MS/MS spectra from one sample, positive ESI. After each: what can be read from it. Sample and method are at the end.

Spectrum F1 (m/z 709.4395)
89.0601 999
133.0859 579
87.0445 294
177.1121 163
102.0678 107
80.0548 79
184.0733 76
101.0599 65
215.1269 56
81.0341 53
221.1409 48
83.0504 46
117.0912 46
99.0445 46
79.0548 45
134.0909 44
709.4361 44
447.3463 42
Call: Fragments with one fitting formula: 101.0599 C5H9O2+, 89.0601 C4H9O2+, 87.0445 C4H7O2+, 81.0341 C5H5O+. Tentative formulas, best first: C39H62N2NaO8+ 0.10. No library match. Retention 236 s.

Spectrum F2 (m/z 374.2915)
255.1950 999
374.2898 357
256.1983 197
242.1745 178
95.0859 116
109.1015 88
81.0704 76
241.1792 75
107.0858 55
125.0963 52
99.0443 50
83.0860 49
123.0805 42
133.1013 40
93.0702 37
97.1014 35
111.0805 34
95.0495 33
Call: Fragments with one fitting formula: 125.0963 C8H13O+, 109.1015 C8H13+, 107.0858 C8H11+, 99.0443 C5H7O2+, 95.0859 C7H11+, 81.0704 C6H9+. No confident formula. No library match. Retention 232 s.

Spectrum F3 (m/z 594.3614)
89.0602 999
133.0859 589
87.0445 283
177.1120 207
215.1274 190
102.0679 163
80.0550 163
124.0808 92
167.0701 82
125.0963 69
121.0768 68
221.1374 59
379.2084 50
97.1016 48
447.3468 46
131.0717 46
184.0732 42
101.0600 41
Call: Fragments with one fitting formula: 125.0963 C8H13O+, 89.0602 C4H9O2+, 87.0445 C4H7O2+. No confident formula. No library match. Retention 236 s.

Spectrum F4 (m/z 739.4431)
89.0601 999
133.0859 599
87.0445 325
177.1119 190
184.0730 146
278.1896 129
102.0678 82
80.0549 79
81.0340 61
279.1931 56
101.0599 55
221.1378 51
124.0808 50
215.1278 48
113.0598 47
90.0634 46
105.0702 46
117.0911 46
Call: Fragments with one fitting formula: 101.0599 C5H9O2+, 89.0601 C4H9O2+, 87.0445 C4H7O2+, 81.0340 C5H5O+. No confident formula. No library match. Retention 234 s.

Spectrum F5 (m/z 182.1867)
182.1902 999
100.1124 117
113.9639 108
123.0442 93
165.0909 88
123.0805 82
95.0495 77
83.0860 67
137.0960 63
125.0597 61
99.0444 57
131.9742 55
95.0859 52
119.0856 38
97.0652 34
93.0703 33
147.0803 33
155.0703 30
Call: No confident formula. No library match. Retention 149 s.

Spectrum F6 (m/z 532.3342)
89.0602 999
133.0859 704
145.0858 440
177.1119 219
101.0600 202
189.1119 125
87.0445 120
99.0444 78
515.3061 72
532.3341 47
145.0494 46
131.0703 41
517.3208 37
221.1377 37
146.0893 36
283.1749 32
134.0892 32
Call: Tentatively CCOC(=O)CCOCCOCCOCCOCCOCCOCCOCCOCCOCCO (C23H46O12, [M+NH4]+). Class: Carboxylic acids and derivatives. Retention 153 s.
Peak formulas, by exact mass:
532.3341 precursor
515.3061 C23H47O12+ loss of NH3
189.1119 C9H17O4+
145.0858 C7H13O3+
145.0494 C6H9O4+
131.0703 C6H11O3+
101.0600 C5H9O2+
99.0444 C5H7O2+
89.0602 C4H9O2+
87.0445 C4H7O2+
Possible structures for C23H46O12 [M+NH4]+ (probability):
CCOC(=O)CCOCCOCCOCCOCCOCCOCCOCCOCCOCCO (0.63)
OCCOCCOCCOCCOCCOCCOCCOCCOCCOCCOCC1CO1 (0.06)
not listed (0.31)

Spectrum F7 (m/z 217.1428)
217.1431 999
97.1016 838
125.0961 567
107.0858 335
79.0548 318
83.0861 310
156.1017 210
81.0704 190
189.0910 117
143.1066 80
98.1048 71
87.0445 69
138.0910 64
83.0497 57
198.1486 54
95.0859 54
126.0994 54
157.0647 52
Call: A weak lead: MG 8:1, C11H20O4, [M+H]+. Retention 132 s.
Peak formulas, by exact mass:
217.1431 precursor
143.1066 C8H15O2+ loss of C3H6O2
125.0961 C8H13O+ loss of C3H8O3
107.0858 C8H11+ loss of C3H10O4
97.1016 C7H13+ loss of C4H8O4
95.0859 C7H11+ loss of C4H10O4
87.0445 C4H7O2+ loss of C7H14O2
83.0861 C6H11+ loss of C5H10O4
83.0497 C5H7O+ loss of C6H14O3
81.0704 C6H9+ loss of C5H12O4
79.0548 C6H7+ loss of C5H14O4

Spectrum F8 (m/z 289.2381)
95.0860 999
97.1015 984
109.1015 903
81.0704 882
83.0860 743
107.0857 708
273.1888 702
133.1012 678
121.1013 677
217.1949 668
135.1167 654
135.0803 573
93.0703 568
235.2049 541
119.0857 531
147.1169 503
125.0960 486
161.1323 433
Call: Ion formula probably C16H33O4+. Retention 238 s.
Peak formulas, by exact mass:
235.2049 C16H27O+ loss of 3 H2O
217.1949 C16H25+ loss of H8O4
147.1169 C11H15+ loss of C5H18O4
135.1167 C10H15+ loss of C6H18O4
135.0803 C9H11O+ loss of C7H22O3
125.0960 C8H13O+ loss of C8H20O3
121.1013 C9H13+ loss of C7H20O4
119.0857 C9H11+ loss of C7H22O4
109.1015 C8H13+ loss of C8H20O4
107.0857 C8H11+ loss of C8H22O4
97.1015 C7H13+ loss of C9H20O4
95.0860 C7H11+ loss of C9H22O4
93.0703 C7H9+ loss of C9H24O4
83.0860 C6H11+
81.0704 C6H9+

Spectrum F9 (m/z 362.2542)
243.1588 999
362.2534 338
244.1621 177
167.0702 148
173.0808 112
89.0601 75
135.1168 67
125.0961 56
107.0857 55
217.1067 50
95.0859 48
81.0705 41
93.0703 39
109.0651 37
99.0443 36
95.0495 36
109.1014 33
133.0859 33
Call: Ion formula probably C18H36NO6+. Retention 180 s.
Peak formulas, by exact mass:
362.2534 precursor
243.1588 C13H23O4+ loss of C5H13NO2
217.1067 C10H17O5+ loss of C8H19NO
173.0808 C8H13O4+ loss of C10H23NO2
167.0702 C9H11O3+ loss of C9H25NO3
135.1168 C10H15+
125.0961 C8H13O+
107.0857 C8H11+
95.0859 C7H11+
89.0601 C4H9O2+
81.0705 C6H9+

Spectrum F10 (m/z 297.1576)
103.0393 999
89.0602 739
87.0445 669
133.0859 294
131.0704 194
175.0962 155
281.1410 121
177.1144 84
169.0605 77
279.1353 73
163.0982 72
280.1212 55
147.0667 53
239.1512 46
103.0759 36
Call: Likely magnesium adduct ion: MgC17H23NO2+. Retention 88 s.

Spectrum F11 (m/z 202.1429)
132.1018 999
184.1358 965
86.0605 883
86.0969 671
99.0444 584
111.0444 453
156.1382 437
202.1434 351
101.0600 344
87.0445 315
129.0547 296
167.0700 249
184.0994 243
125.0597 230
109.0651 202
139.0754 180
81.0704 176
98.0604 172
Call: Ion C10H20NO3+, likely [M+H]+ of C10H19NO3; structure open. Retention 46 s.
Peak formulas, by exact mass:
202.1434 precursor
156.1382 C9H18NO+ loss of CH2O2
139.0754 C8H11O2+ loss of C2H9NO
132.1018 C6H14NO2+ loss of C4H6O
129.0547 C6H9O3+ loss of C4H11N
125.0597 C7H9O2+ loss of C3H11NO
111.0444 C6H7O2+ loss of C4H13NO
109.0651 C7H9O+ loss of C3H11NO2
101.0600 C5H9O2+ loss of C5H11NO
99.0444 C5H7O2+ loss of C5H13NO
98.0604 C5H8NO+ loss of C5H12O2
87.0445 C4H7O2+ loss of C6H13NO
86.0969 C5H12N+ loss of C5H8O3
86.0605 C4H8NO+ loss of C6H12O2
81.0704 C6H9+ loss of C4H11NO3

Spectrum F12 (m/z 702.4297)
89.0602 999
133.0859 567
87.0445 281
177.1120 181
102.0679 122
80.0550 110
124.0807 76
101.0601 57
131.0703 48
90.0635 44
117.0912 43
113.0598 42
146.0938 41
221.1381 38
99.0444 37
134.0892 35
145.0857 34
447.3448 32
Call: Fragments with one fitting formula: 101.0601 C5H9O2+, 89.0602 C4H9O2+, 87.0445 C4H7O2+. Tentative formulas, best first: C34H66NNaO10P+ 0.15. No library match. Retention 227 s.

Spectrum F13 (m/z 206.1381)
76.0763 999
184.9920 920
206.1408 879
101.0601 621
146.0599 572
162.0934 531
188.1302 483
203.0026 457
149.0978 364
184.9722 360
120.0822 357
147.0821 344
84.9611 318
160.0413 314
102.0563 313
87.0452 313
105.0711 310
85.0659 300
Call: Fragments with one fitting formula: 101.0601 C5H9O2+, 76.0763 C3H10NO+. No confident formula. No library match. Retention 48 s.

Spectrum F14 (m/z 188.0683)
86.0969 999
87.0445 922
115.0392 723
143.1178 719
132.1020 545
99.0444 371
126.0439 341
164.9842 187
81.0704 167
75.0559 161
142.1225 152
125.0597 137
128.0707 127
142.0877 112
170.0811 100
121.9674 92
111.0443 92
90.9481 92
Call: Ion formula probably C9H11NNaO2+. This ion alone may not settle the call. Much of the strong signal is not assigned to this ion. Retention 35 s.

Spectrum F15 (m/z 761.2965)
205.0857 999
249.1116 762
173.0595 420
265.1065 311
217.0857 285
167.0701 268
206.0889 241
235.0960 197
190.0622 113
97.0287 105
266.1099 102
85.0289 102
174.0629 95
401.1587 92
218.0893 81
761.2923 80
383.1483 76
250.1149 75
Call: Ion formula probably C33H49N2O18+. Retention 138 s.
Peak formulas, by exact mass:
761.2923 precursor
401.1587 C22H25O7+
383.1483 C22H23O6+
265.1065 C14H17O5+
249.1116 C14H17O4+
235.0960 C13H15O4+
217.0857 C13H13O3+
205.0857 C12H13O3+
190.0622 C11H10O3+•
173.0595 C11H9O2+
167.0701 C9H11O3+
97.0287 C5H5O2+
85.0289 C4H5O2+

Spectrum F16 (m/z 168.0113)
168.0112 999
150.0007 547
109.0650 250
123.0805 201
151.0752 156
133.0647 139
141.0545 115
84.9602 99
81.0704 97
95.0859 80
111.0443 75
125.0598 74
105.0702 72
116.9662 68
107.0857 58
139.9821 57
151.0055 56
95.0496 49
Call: Ion formula probably C7H6NO2S+. Retention 74 s.

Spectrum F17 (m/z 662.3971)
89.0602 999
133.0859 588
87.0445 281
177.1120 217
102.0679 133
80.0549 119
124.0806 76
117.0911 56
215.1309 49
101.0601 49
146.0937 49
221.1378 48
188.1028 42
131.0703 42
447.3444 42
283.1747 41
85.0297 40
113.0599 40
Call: Fragments with one fitting formula: 117.0911 C6H13O2+, 89.0602 C4H9O2+, 87.0445 C4H7O2+. Tentative formulas, best first: C33H57N3NaO9+ 0.13. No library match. Retention 232 s.

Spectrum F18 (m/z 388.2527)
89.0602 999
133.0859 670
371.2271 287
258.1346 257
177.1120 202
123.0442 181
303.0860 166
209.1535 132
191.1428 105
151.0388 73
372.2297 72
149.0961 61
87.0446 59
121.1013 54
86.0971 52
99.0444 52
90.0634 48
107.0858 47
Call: Tentatively Octaethylene glycol, OCCOCCOCCOCCOCCOCCOCCOCCO (C16H34O9, [M+NH4]+). Retention 137 s.
Peak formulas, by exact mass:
371.2271 C16H35O9+ loss of NH3
209.1535 C13H21O2+ loss of C3H17NO7
191.1428 C13H19O+ loss of C3H19NO8
151.0388 C8H7O3+
149.0961 C10H13O+
123.0442 C7H7O2+
121.1013 C9H13+
107.0858 C8H11+
99.0444 C5H7O2+
89.0602 C4H9O2+
87.0446 C4H7O2+
Possible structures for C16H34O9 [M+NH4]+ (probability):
Octaethylene glycol, OCCOCCOCCOCCOCCOCCOCCOCCO (0.61)
not listed (0.39)

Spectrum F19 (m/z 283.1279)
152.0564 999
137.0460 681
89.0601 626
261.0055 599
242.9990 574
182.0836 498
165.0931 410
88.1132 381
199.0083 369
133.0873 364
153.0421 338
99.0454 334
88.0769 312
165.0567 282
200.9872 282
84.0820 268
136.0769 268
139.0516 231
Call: Fragments with one fitting formula: 137.0460 C5H5N4O+, 89.0601 C4H9O2+. No confident formula. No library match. Retention 35 s.

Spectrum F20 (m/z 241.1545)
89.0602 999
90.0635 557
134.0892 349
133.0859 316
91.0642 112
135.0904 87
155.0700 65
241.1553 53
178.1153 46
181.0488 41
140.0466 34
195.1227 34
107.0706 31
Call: Ion formula probably C12H21N2O3+. This spectrum alone may not be enough to confirm it. Retention 63 s.
Peak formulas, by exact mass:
241.1553 precursor
155.0700 C8H11O3+ loss of C4H10N2

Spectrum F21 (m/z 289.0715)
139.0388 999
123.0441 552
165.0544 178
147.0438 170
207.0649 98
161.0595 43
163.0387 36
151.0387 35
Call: Ion C15H13O6+, likely [M+H]+ of C15H12O6; structure open. Class: Flavonoids. Retention 103 s.
Peak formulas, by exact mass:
207.0649 C11H11O4+ loss of C4H2O2
165.0544 C9H9O3+ loss of C6H4O3
161.0595 C10H9O2+ loss of C5H4O4
147.0438 C9H7O2+ loss of C6H6O4
139.0388 C7H7O3+ loss of C8H6O3
123.0441 C7H7O2+ loss of C8H6O4
Possible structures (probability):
O=C1C=CC(C2Oc3cc(O)cc(O)c3CC2O)=CC1=O as [M+H]+ (0.18)
Epigallocatechin, Oc1cc(O)c2c(c1)OC(c1cc(O)c(O)c(O)c1)C(O)C2 as [M+H-H2O]+ (0.05)
Oc1ccc2c(c1)OC1c3c(O)cc(O)cc3OC2C1O as [M+H]+ (0.03)
not listed (0.74)

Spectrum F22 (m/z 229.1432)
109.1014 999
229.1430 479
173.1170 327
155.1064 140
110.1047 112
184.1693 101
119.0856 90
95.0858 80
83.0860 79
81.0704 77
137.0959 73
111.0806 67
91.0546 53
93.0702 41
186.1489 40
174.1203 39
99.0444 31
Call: Ion C12H21O4+, likely [M+H]+ of C12H20O4; structure open. Retention 172 s.
Peak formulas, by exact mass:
229.1430 precursor
173.1170 C9H17O3+ loss of C3H4O
155.1064 C9H15O2+ loss of C3H6O2
137.0959 C9H13O+ loss of C3H8O3
119.0856 C9H11+ loss of C3H10O4
111.0806 C7H11O+ loss of C5H10O3
109.1014 C8H13+ loss of C4H8O4
95.0858 C7H11+ loss of C5H10O4
93.0702 C7H9+ loss of C5H12O4
91.0546 C7H7+ loss of C5H14O4
83.0860 C6H11+ loss of C6H10O4
81.0704 C6H9+ loss of C6H12O4

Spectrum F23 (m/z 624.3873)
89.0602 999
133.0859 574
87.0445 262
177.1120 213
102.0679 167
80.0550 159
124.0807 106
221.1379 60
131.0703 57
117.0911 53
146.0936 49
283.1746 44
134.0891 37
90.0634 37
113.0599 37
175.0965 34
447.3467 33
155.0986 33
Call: Tentative formulas, best first: C30H59NO10P+ 0.53. The first would be C30H58NO10P as [M+H]+. Under C30H59NO10P+: main product ions: 283.1746 C12H27O7+, 221.1379 C10H21O5+, 131.0703 C6H11O3+, 117.0911 C6H13O2+, 89.0602 C4H9O2+, 87.0445 C4H7O2+. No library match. Retention 231 s.

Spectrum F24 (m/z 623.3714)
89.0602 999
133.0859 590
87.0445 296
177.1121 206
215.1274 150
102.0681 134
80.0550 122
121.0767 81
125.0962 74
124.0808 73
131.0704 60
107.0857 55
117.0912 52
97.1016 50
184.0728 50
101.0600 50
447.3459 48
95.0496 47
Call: Fragments with one fitting formula: 131.0704 C6H11O3+, 125.0962 C8H13O+, 117.0912 C6H13O2+, 107.0857 C8H11+, 97.1016 C7H13+, 89.0602 C4H9O2+, 87.0445 C4H7O2+. No confident formula. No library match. Retention 239 s.

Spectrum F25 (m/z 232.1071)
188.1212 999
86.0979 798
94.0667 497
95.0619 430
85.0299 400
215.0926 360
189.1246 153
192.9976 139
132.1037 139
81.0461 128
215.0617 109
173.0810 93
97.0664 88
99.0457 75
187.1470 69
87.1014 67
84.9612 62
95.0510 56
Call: Ion formula probably C12H14N3O2+. This spectrum alone may not be enough to confirm it. Retention 45 s.

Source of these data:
Source given for the study: environmental samples
MS platform: Q Exactive
Material: surface swab
Extract: 50% ethanol swab
Setting: roommates apartment
Project: MS Human Habitat Group 4
